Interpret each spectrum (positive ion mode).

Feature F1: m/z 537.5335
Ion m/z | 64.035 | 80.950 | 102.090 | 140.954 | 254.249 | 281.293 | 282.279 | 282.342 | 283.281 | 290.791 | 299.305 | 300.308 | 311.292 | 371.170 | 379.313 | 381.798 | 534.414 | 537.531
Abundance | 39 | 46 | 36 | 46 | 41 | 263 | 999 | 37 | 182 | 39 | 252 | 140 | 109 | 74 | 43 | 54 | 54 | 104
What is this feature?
Ion C34H69N2O2+, likely [M+H]+ of C34H68N2O2; structure open. This scan alone may not settle the call. Confidence 0.76. Retention 10.9 min.
Chance of each structure for C34H68N2O2 [M+H]+: N-[2-(hexadecanoylamino)ethyl]hexadecanamide, CCCCCCCCCCCCCCCC(=O)NCCNC(=O)CCCCCCCCCCCCCCC: 26% | 2-hexyl-N-[2-(2-hexyldecanoylamino)ethyl]decanamide, CCCCCCCCC(CCCCCC)C(=O)NCCNC(=O)C(CCCCCC)CCCCCCCC: 5% | not listed: 69%
Peak assignments: 254.249 C16H32NO+ | 282.279 C18H36NO+ | 299.305 C18H39N2O+ | 537.531 C34H69N2O2+ precursor

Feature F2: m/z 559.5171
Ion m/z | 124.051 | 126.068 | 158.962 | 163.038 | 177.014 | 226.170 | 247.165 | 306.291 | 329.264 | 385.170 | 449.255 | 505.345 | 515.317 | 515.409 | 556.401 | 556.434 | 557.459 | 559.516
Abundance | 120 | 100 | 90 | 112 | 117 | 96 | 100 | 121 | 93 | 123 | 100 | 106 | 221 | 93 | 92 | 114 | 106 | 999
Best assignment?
Best ion formula, uncertain: C34H68N2NaO2+. This ion alone may not settle the call. Retention 10.7 min.

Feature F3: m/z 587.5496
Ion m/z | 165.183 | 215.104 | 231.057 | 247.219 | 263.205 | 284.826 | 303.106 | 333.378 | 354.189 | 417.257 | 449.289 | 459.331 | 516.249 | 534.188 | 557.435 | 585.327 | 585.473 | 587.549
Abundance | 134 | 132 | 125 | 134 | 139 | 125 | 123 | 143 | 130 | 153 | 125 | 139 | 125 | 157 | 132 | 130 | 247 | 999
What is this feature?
Best ion formula, uncertain: C36H72N2NaO2+. This ion alone may not settle the call. Much of the strong signal is not assigned to this ion. Retention 10.7 min.

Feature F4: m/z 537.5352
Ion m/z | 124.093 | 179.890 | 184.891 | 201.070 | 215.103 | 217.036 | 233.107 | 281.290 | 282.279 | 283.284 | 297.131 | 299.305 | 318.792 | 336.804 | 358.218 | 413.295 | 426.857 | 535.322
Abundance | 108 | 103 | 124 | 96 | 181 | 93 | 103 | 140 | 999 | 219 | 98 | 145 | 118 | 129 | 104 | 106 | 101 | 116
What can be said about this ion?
Best ion formula, uncertain: C34H69N2O2+. Much of the strong signal is not assigned to this ion. Retention 10.7 min.

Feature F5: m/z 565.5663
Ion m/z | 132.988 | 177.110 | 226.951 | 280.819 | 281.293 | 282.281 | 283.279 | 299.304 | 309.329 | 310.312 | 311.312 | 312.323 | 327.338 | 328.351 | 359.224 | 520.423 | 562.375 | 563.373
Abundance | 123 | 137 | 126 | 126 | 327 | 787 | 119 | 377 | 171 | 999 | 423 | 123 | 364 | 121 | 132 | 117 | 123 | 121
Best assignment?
Best ion formula, uncertain: C36H73N2O2+. Retention 10.9 min.

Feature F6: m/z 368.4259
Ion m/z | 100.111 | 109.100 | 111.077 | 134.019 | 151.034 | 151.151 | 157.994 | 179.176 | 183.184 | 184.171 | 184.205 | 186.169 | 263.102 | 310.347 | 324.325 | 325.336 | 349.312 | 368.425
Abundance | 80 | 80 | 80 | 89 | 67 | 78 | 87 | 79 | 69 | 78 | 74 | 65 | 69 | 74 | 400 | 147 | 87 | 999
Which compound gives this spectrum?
Small ions: 109.100 C8H13+, 100.111 C6H14N+. Formula: undetermined. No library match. Retention 10.8 min.

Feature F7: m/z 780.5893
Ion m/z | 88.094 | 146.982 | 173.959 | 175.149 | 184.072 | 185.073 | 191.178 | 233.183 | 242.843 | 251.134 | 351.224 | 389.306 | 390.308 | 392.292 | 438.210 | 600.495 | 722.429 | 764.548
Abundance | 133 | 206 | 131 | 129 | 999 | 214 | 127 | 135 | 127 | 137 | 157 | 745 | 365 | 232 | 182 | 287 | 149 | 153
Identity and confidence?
Composition C45H83NO7P+; not identified further. Retention 9.3 min.

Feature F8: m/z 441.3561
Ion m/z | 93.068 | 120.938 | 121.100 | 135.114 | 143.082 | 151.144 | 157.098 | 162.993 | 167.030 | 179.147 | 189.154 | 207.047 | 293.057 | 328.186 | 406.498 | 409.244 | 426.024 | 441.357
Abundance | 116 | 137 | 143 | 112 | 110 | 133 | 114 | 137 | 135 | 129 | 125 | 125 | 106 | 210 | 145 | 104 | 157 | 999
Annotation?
Formula: undetermined. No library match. Retention 9.4 min.

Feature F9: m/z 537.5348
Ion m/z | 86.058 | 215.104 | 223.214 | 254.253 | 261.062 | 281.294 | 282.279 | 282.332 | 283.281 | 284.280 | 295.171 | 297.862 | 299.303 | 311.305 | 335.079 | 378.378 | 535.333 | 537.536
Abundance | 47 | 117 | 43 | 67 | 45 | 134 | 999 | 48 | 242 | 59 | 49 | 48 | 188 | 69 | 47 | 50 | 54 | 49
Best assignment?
Ion C34H69N2O2+, likely [M+H]+ of C34H68N2O2; structure open. Likely class: Fatty Acyls. Confidence 0.84. Retention 10.8 min.
Chance of each structure for C34H68N2O2 [M+H]+: N-[2-(hexadecanoylamino)ethyl]hexadecanamide, CCCCCCCCCCCCCCCC(=O)NCCNC(=O)CCCCCCCCCCCCCCC: 38% | 2-hexyl-N-[2-(2-hexyldecanoylamino)ethyl]decanamide, CCCCCCCCC(CCCCCC)C(=O)NCCNC(=O)C(CCCCCC)CCCCCCCC: 5% | not listed: 57%
Peak assignments: 281.294 C18H37N2+ | 282.279 C18H36NO+ | 311.305 C19H39N2O+ | 537.536 C34H69N2O2+ precursor

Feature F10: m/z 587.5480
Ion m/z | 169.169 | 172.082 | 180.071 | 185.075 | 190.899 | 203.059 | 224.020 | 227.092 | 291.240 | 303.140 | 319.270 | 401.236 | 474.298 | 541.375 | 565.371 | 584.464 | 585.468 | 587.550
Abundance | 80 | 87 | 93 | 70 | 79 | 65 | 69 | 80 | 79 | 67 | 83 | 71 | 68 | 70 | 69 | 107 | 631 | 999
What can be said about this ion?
Best ion formula, uncertain: C36H72N2NaO2+. This ion alone may not settle the call. Retention 10.8 min.

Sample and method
Species: Mus musculus
Instrument: maXis
Sample metadata: health: healthy; genotype: specific pathogen free; extract: methanol-water (1:1); method: extraction methanol-water (1:1); C18 positive ESI; sex: female
Title: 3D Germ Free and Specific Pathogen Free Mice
